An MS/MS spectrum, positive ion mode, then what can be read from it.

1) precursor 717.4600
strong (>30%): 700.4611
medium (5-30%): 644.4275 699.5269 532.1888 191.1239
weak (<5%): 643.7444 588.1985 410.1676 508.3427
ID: Tentative composition C42H61N4O6+. This scan alone may not settle the call. It comes off at 10.8 min.

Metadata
Acquired on: LTQ Velos ETD
Run type: pooled QC
Method: LC-MS/MS lipidomics positive mode
Study: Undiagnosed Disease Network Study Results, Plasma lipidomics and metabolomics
